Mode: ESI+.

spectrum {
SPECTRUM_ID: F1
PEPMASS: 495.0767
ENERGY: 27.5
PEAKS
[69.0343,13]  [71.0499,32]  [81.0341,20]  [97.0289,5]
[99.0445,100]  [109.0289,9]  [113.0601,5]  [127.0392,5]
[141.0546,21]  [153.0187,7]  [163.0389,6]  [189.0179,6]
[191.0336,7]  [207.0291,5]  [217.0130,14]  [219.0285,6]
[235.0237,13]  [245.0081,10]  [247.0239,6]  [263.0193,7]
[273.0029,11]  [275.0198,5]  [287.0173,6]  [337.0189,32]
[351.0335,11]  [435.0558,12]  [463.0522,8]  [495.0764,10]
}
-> C21H19O14+; most likely C21H18O14 as [M+H]+. No structure assigned. Confidence 0.85.
Peak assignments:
- 495.0764 C21H19O14+ (precursor)
- 463.0522 C20H15O13+ (loss of CH4O)
- 435.0558 C19H15O12+ (loss of C2H4O2)
- 337.0189 C14H9O10+
- 275.0198 C13H7O7+
- 263.0193 C12H7O7+
- 247.0239 C12H7O6+
- 235.0237 C11H7O6+
- 219.0285 C11H7O5+
- 207.0291 C10H7O5+
- 191.0336 C10H7O4+
- 163.0389 C9H7O3+
- 153.0187 C7H5O4+
- 141.0546 C7H9O3+
- 127.0392 C6H7O3+
- 113.0601 C6H9O2+
- 109.0289 C6H5O2+
- 99.0445 C5H7O2+
- 97.0289 C5H5O2+
- 81.0341 C5H5O+
- 71.0499 C4H7O+
- 69.0343 C4H5O+

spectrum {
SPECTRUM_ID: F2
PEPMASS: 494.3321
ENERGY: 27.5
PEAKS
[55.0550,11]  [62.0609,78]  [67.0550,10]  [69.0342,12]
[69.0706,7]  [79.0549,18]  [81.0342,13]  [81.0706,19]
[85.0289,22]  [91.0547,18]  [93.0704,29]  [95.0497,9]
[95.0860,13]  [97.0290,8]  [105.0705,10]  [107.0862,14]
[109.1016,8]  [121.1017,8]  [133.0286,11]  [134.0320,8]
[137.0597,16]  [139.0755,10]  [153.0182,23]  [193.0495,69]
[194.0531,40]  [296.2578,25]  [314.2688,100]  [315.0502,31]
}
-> Best ion formula, uncertain: C24H48NO9+. Confidence 0.59.
Peak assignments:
- 314.2688 C18H36NO3+
- 296.2578 C18H34NO2+
- 193.0495 C10H9O4+
- 153.0182 C7H5O4+
- 139.0755 C8H11O2+
- 137.0597 C8H9O2+
- 133.0286 C8H5O2+
- 121.1017 C9H13+
- 109.1016 C8H13+
- 107.0862 C8H11+
- 105.0705 C8H9+
- 97.0290 C5H5O2+
- 95.0860 C7H11+
- 95.0497 C6H7O+
- 93.0704 C7H9+
- 91.0547 C7H7+
- 85.0289 C4H5O2+
- 81.0706 C6H9+
- 81.0342 C5H5O+
- 79.0549 C6H7+
- 69.0706 C5H9+
- 69.0342 C4H5O+
- 67.0550 C5H7+
- 62.0609 C2H8NO+
- 55.0550 C4H7+

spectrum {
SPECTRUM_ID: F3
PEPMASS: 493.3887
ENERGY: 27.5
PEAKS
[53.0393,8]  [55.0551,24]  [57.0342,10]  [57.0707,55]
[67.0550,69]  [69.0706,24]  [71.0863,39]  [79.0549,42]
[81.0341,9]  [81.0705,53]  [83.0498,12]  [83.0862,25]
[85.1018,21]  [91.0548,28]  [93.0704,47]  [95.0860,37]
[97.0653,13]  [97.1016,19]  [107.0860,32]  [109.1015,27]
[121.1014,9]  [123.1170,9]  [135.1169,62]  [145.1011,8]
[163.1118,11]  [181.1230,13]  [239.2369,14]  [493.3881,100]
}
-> Best ion formula, uncertain: C30H53O5+.
Peak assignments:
- 493.3881 C30H53O5+ (precursor)
- 239.2369 C16H31O+
- 181.1230 C11H17O2+
- 163.1118 C11H15O+
- 145.1011 C11H13+
- 135.1169 C10H15+
- 123.1170 C9H15+
- 121.1014 C9H13+
- 109.1015 C8H13+
- 107.0860 C8H11+
- 97.1016 C7H13+
- 97.0653 C6H9O+
- 95.0860 C7H11+
- 93.0704 C7H9+
- 91.0548 C7H7+
- 85.1018 C6H13+
- 83.0862 C6H11+
- 83.0498 C5H7O+
- 81.0705 C6H9+
- 81.0341 C5H5O+
- 79.0549 C6H7+
- 71.0863 C5H11+
- 69.0706 C5H9+
- 67.0550 C5H7+
- 57.0707 C4H9+
- 57.0342 C3H5O+
- 55.0551 C4H7+
- 53.0393 C4H5+

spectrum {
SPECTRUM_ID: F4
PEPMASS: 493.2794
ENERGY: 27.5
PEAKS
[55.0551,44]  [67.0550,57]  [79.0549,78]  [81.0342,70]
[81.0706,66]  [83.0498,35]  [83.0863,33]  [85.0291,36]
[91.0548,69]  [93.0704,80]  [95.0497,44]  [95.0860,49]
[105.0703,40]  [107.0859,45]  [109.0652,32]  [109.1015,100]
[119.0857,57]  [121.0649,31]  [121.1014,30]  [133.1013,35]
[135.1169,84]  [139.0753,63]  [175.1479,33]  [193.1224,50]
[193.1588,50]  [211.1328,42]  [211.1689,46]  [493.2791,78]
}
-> Best ion formula, uncertain: C27H41O8+. Confidence 0.78.
Peak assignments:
- 493.2791 C27H41O8+ (precursor)
- 211.1689 C13H23O2+
- 211.1328 C12H19O3+
- 193.1588 C13H21O+
- 193.1224 C12H17O2+
- 175.1479 C13H19+
- 139.0753 C8H11O2+
- 135.1169 C10H15+
- 133.1013 C10H13+
- 121.1014 C9H13+
- 121.0649 C8H9O+
- 119.0857 C9H11+
- 109.1015 C8H13+
- 109.0652 C7H9O+
- 107.0859 C8H11+
- 105.0703 C8H9+
- 95.0860 C7H11+
- 95.0497 C6H7O+
- 93.0704 C7H9+
- 91.0548 C7H7+
- 85.0291 C4H5O2+
- 83.0863 C6H11+
- 83.0498 C5H7O+
- 81.0706 C6H9+
- 81.0342 C5H5O+
- 79.0549 C6H7+
- 67.0550 C5H7+
- 55.0551 C4H7+

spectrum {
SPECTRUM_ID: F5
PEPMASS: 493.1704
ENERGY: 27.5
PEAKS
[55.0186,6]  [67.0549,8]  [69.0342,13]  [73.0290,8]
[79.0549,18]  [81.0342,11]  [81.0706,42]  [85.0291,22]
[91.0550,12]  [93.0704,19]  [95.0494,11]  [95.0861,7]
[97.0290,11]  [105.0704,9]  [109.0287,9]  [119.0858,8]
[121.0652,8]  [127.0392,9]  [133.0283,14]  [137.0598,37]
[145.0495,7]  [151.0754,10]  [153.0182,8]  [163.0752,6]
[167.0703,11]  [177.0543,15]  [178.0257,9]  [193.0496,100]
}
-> Fragments with one fitting formula: 145.0495 C6H9O4+, 127.0392 C6H7O3+, 121.0652 C8H9O+, 119.0858 C9H11+, 109.0287 C6H5O2+, 105.0704 C8H9+, 97.0290 C5H5O2+, 95.0861 C7H11+, 95.0494 C6H7O+, 93.0704 C7H9+, 73.0290 C3H5O2+. No confident formula. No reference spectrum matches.

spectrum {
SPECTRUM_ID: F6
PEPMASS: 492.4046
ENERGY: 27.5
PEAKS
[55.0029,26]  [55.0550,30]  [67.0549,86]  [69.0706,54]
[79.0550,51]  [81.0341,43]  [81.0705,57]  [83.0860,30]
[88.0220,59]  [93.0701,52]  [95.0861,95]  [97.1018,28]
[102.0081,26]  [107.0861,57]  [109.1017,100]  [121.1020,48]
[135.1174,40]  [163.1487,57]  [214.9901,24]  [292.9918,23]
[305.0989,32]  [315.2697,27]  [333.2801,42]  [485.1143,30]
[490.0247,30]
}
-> C30H54NO4+; most likely C30H50O4 as [M+NH4]+. No structure assigned. Confidence 0.74.
Chance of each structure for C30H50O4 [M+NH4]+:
- CCC=CCC=CCC=CCC=CCCCCCCCCC(=O)OC(CCCCC)CC(=O)O (in silico): 12%
- not listed: 88%
Peak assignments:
- 333.2801 C22H37O2+
- 163.1487 C12H19+
- 135.1174 C10H15+
- 121.1020 C9H13+
- 109.1017 C8H13+
- 107.0861 C8H11+
- 97.1018 C7H13+
- 95.0861 C7H11+
- 93.0701 C7H9+
- 83.0860 C6H11+
- 81.0705 C6H9+
- 81.0341 C5H5O+
- 79.0550 C6H7+
- 69.0706 C5H9+
- 67.0549 C5H7+
- 55.0550 C4H7+

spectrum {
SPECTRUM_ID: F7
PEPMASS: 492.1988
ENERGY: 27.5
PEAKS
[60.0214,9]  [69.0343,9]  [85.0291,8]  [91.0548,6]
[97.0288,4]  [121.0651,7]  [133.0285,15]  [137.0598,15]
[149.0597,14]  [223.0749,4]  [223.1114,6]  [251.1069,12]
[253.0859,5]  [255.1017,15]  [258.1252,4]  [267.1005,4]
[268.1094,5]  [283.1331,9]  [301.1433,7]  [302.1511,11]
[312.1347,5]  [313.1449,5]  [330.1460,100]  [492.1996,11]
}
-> Likely metal adduct ion. Confidence 0.52.

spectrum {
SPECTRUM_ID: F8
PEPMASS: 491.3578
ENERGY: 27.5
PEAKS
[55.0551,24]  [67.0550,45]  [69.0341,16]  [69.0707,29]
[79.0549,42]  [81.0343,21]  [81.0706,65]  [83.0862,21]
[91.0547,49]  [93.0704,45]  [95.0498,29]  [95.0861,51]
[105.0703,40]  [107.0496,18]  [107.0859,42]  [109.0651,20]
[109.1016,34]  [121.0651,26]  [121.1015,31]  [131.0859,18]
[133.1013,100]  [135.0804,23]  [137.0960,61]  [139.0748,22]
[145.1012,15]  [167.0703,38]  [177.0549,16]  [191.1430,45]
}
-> Fragments with one fitting formula: 145.1012 C11H13+, 137.0960 C9H13O+, 135.0804 C9H11O+, 133.1013 C10H13+, 131.0859 C10H11+, 121.1015 C9H13+, 121.0651 C8H9O+, 109.1016 C8H13+, 109.0651 C7H9O+, 107.0859 C8H11+, 107.0496 C7H7O+, 105.0703 C8H9+, 95.0861 C7H11+, 93.0704 C7H9+, 91.0547 C7H7+. No confident formula. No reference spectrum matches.

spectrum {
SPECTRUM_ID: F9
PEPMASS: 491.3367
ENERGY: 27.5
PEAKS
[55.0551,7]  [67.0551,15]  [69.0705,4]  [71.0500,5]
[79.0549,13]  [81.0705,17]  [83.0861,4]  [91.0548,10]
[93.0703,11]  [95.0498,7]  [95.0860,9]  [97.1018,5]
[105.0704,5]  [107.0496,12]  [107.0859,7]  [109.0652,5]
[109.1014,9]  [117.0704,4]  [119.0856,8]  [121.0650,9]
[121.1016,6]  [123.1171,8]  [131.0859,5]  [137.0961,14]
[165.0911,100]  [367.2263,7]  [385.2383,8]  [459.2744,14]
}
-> C29H47O6+; most likely C29H46O6 as [M+H]+. No structure assigned. Likely class: Prenol lipids. Confidence 0.78.
Chance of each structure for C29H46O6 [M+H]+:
- Cc1c(C)c2c(c(C)c1O)CCC(C)(CCCC(C)CCCC(C)CCCC(C(=O)O)C(=O)O)O2 (in silico): 9%
- Cc1c(C)c2c(c(C)c1O)CCC(C)(CCCC(C)CCCC(CCCC(C)C(=O)O)C(=O)O)O2 (in silico): 4%
- Cc1c(C)c2c(c(C)c1O)CCC(C)(CCCC(CCCC(C)CCCC(C)C(=O)O)C(=O)O)O2 (in silico): 3%
- not listed: 84%
Peak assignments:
- 165.0911 C10H13O2+
- 137.0961 C9H13O+
- 131.0859 C10H11+
- 123.1171 C9H15+
- 121.1016 C9H13+
- 121.0650 C8H9O+
- 119.0856 C9H11+
- 117.0704 C9H9+
- 109.1014 C8H13+
- 109.0652 C7H9O+
- 107.0859 C8H11+
- 107.0496 C7H7O+
- 105.0704 C8H9+
- 97.1018 C7H13+
- 95.0860 C7H11+
- 95.0498 C6H7O+
- 93.0703 C7H9+
- 91.0548 C7H7+
- 83.0861 C6H11+
- 81.0705 C6H9+
- 79.0549 C6H7+
- 71.0500 C4H7O+
- 69.0705 C5H9+
- 67.0551 C5H7+
- 55.0551 C4H7+

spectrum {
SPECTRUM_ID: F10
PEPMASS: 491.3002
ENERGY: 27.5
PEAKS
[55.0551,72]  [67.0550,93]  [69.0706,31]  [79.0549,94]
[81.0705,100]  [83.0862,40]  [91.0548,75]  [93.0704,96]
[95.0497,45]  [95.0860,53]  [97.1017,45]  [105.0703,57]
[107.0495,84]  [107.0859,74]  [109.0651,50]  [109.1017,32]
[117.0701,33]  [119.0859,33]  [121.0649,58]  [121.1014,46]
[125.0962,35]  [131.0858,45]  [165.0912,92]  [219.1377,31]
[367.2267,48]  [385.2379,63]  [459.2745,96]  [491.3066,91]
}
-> Mass differences fit CH4O to 459.2745. Fragments with one fitting formula: 165.0912 C10H13O2+, 131.0858 C10H11+, 125.0962 C8H13O+, 121.1014 C9H13+, 121.0649 C8H9O+, 119.0859 C9H11+, 117.0701 C9H9+, 109.1017 C8H13+, 109.0651 C7H9O+, 107.0859 C8H11+, 107.0495 C7H7O+, 105.0703 C8H9+, 97.1017 C7H13+, 95.0860 C7H11+, 95.0497 C6H7O+, 93.0704 C7H9+, 91.0548 C7H7+. No confident formula. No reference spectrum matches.

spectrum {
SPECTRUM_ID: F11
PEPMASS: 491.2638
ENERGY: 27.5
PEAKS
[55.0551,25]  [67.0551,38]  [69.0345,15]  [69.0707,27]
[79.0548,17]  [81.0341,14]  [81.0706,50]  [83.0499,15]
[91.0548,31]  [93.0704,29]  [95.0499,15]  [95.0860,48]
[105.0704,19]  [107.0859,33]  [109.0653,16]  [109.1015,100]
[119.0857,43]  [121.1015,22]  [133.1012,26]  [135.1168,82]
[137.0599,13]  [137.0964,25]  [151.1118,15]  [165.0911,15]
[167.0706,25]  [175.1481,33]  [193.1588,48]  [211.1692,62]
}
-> Formula candidates: C27H39O8+ (81% of fragment height). If C27H39O8+: main product ions: 211.1692 C13H23O2+, 193.1588 C13H21O+, 175.1481 C13H19+, 167.0706 C9H11O3+, 165.0911 C10H13O2+, 151.1118 C10H15O+, 137.0964 C9H13O+, 137.0599 C8H9O2+, 135.1168 C10H15+, 133.1012 C10H13+, 121.1015 C9H13+, 119.0857 C9H11+, 109.1015 C8H13+, 109.0653 C7H9O+, 107.0859 C8H11+, 105.0704 C8H9+, 95.0860 C7H11+, 95.0499 C6H7O+, 93.0704 C7H9+, 91.0548 C7H7+, 83.0499 C5H7O+, 81.0706 C6H9+, 81.0341 C5H5O+, 79.0548 C6H7+, 69.0707 C5H9+, 69.0345 C4H5O+, 67.0551 C5H7+, 55.0551 C4H7+. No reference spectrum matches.

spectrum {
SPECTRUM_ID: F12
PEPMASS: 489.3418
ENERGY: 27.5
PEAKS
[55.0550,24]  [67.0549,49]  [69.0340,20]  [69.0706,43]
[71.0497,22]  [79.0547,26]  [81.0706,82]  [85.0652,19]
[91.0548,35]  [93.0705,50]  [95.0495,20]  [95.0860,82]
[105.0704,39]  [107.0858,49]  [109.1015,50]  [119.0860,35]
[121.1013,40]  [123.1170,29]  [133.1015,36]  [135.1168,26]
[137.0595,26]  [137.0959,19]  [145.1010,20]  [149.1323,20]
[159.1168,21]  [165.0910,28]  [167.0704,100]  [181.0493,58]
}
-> Best ion formula, uncertain: C26H49O8+. Confidence 0.63.
Peak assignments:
- 181.0493 C9H9O4+
- 167.0704 C9H11O3+
- 165.0910 C10H13O2+
- 159.1168 C12H15+
- 149.1323 C11H17+
- 145.1010 C11H13+
- 137.0959 C9H13O+
- 137.0595 C8H9O2+
- 135.1168 C10H15+
- 133.1015 C10H13+
- 123.1170 C9H15+
- 121.1013 C9H13+
- 119.0860 C9H11+
- 109.1015 C8H13+
- 107.0858 C8H11+
- 105.0704 C8H9+
- 95.0860 C7H11+
- 95.0495 C6H7O+
- 93.0705 C7H9+
- 91.0548 C7H7+
- 85.0652 C5H9O+
- 81.0706 C6H9+
- 79.0547 C6H7+
- 71.0497 C4H7O+
- 69.0706 C5H9+
- 69.0340 C4H5O+
- 67.0549 C5H7+
- 55.0550 C4H7+

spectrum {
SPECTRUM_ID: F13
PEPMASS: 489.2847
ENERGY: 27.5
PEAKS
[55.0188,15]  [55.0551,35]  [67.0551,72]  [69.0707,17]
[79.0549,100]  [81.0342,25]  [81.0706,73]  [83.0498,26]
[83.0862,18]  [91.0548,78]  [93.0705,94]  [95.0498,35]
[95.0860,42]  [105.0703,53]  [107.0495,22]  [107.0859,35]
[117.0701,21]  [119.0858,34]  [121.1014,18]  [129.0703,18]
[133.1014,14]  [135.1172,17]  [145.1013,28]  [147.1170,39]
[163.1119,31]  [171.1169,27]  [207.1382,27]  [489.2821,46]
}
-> Best ion formula, uncertain: C28H41O7+. Confidence 0.81.
Peak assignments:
- 489.2821 C28H41O7+ (precursor)
- 207.1382 C13H19O2+
- 171.1169 C13H15+
- 163.1119 C11H15O+
- 147.1170 C11H15+
- 145.1013 C11H13+
- 135.1172 C10H15+
- 133.1014 C10H13+
- 129.0703 C10H9+
- 121.1014 C9H13+
- 119.0858 C9H11+
- 117.0701 C9H9+
- 107.0859 C8H11+
- 107.0495 C7H7O+
- 105.0703 C8H9+
- 95.0860 C7H11+
- 95.0498 C6H7O+
- 93.0705 C7H9+
- 91.0548 C7H7+
- 83.0862 C6H11+
- 83.0498 C5H7O+
- 81.0706 C6H9+
- 81.0342 C5H5O+
- 79.0549 C6H7+
- 69.0707 C5H9+
- 67.0551 C5H7+
- 55.0551 C4H7+
- 55.0188 C3H3O+

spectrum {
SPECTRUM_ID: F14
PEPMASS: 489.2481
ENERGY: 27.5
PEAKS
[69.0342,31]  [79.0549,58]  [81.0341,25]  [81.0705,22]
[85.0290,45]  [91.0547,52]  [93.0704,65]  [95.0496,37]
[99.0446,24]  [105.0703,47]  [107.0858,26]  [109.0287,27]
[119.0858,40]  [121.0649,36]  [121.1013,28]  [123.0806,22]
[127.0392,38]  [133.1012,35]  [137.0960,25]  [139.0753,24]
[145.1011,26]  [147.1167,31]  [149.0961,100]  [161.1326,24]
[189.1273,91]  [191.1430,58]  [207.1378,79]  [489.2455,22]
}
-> Best ion formula, uncertain: C27H37O8+. Confidence 0.79.
Peak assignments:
- 489.2455 C27H37O8+ (precursor)
- 207.1378 C13H19O2+
- 191.1430 C13H19O+
- 189.1273 C13H17O+
- 161.1326 C12H17+
- 149.0961 C10H13O+
- 147.1167 C11H15+
- 145.1011 C11H13+
- 139.0753 C8H11O2+
- 137.0960 C9H13O+
- 133.1012 C10H13+
- 127.0392 C6H7O3+
- 123.0806 C8H11O+
- 121.1013 C9H13+
- 121.0649 C8H9O+
- 119.0858 C9H11+
- 109.0287 C6H5O2+
- 107.0858 C8H11+
- 105.0703 C8H9+
- 99.0446 C5H7O2+
- 95.0496 C6H7O+
- 93.0704 C7H9+
- 91.0547 C7H7+
- 85.0290 C4H5O2+
- 81.0705 C6H9+
- 81.0341 C5H5O+
- 79.0549 C6H7+
- 69.0342 C4H5O+

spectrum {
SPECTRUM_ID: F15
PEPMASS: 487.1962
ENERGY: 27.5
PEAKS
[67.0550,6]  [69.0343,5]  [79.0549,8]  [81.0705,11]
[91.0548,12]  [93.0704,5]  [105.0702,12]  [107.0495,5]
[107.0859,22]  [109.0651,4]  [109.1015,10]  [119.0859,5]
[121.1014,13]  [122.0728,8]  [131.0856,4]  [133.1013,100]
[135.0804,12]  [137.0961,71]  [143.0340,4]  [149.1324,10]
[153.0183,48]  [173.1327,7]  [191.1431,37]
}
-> Best ion formula, uncertain: C26H31O9+. Confidence 0.76.
Peak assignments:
- 191.1431 C13H19O+
- 173.1327 C13H17+
- 153.0183 C7H5O4+
- 149.1324 C11H17+
- 143.0340 C6H7O4+
- 137.0961 C9H13O+
- 135.0804 C9H11O+
- 133.1013 C10H13+
- 131.0856 C10H11+
- 121.1014 C9H13+
- 119.0859 C9H11+
- 109.1015 C8H13+
- 109.0651 C7H9O+
- 107.0859 C8H11+
- 107.0495 C7H7O+
- 105.0702 C8H9+
- 93.0704 C7H9+
- 91.0548 C7H7+
- 81.0705 C6H9+
- 79.0549 C6H7+
- 69.0343 C4H5O+
- 67.0550 C5H7+

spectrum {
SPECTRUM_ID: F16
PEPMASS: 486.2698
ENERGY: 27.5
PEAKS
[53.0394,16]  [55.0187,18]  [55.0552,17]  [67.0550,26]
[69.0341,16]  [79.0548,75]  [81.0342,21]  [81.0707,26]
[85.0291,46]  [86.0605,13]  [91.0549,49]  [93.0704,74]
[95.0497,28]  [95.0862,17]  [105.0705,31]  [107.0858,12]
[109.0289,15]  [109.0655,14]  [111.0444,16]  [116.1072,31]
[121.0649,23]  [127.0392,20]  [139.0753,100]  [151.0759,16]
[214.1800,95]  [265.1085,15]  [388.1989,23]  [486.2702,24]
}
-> Best ion formula, uncertain: C24H40NO9+. Confidence 0.76.
Peak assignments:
- 486.2702 C24H40NO9+ (precursor)
- 214.1800 C12H24NO2+
- 151.0759 C9H11O2+
- 139.0753 C8H11O2+
- 127.0392 C6H7O3+
- 121.0649 C8H9O+
- 116.1072 C6H14NO+
- 111.0444 C6H7O2+
- 109.0655 C7H9O+
- 109.0289 C6H5O2+
- 107.0858 C8H11+
- 105.0705 C8H9+
- 95.0862 C7H11+
- 95.0497 C6H7O+
- 93.0704 C7H9+
- 91.0549 C7H7+
- 86.0605 C4H8NO+
- 85.0291 C4H5O2+
- 81.0707 C6H9+
- 81.0342 C5H5O+
- 79.0548 C6H7+
- 69.0341 C4H5O+
- 67.0550 C5H7+
- 55.0552 C4H7+
- 55.0187 C3H3O+
- 53.0394 C4H5+

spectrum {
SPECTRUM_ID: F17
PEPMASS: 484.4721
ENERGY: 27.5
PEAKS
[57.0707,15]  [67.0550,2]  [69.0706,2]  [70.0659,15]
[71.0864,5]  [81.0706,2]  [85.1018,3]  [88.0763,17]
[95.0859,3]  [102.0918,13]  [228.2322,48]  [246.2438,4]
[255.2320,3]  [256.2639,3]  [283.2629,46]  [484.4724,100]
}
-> Best ion formula, uncertain: C30H62NO3+. Confidence 0.75.
Peak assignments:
- 484.4724 C30H62NO3+ (precursor)
- 283.2629 C18H35O2+
- 256.2639 C16H34NO+
- 255.2320 C16H31O2+
- 246.2438 C14H32NO2+
- 228.2322 C14H30NO+
- 102.0918 C5H12NO+
- 95.0859 C7H11+
- 88.0763 C4H10NO+
- 85.1018 C6H13+
- 81.0706 C6H9+
- 71.0864 C5H11+
- 70.0659 C4H8N+
- 69.0706 C5H9+
- 67.0550 C5H7+
- 57.0707 C4H9+

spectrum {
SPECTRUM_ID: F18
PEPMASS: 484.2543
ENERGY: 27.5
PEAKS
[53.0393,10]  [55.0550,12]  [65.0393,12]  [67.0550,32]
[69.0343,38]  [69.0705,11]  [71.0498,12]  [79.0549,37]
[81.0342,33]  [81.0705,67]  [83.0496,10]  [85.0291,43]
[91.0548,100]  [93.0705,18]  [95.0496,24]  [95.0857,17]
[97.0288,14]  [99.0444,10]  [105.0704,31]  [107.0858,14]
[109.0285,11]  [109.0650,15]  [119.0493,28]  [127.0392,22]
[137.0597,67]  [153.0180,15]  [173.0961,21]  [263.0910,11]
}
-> Best ion formula, uncertain: C24H38NO9+. Confidence 0.82.
Peak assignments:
- 263.0910 C14H15O5+
- 173.0961 C12H13O+
- 153.0180 C7H5O4+
- 137.0597 C8H9O2+
- 127.0392 C6H7O3+
- 119.0493 C8H7O+
- 109.0650 C7H9O+
- 109.0285 C6H5O2+
- 107.0858 C8H11+
- 105.0704 C8H9+
- 99.0444 C5H7O2+
- 97.0288 C5H5O2+
- 95.0857 C7H11+
- 95.0496 C6H7O+
- 93.0705 C7H9+
- 91.0548 C7H7+
- 85.0291 C4H5O2+
- 83.0496 C5H7O+
- 81.0705 C6H9+
- 81.0342 C5H5O+
- 79.0549 C6H7+
- 71.0498 C4H7O+
- 69.0705 C5H9+
- 69.0343 C4H5O+
- 67.0550 C5H7+
- 65.0393 C5H5+
- 55.0550 C4H7+
- 53.0393 C4H5+

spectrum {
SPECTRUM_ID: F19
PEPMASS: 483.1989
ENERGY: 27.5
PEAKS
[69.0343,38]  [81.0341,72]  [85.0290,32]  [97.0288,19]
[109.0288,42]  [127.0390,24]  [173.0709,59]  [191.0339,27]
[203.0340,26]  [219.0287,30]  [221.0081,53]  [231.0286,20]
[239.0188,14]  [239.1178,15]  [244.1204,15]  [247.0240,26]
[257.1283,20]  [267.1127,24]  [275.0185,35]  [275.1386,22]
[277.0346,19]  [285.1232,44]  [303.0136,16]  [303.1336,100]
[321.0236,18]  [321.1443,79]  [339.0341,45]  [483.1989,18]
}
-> Fragments with one fitting formula: 127.0390 C6H7O3+, 109.0288 C6H5O2+, 97.0288 C5H5O2+. No confident formula. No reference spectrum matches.

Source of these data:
Organism listed for the study: Triadica sebifera
Mass spectrometer: Q Exactive
Dataset: Reference metabolome of Triadica sebifera, several tissues, redundant spectra removed
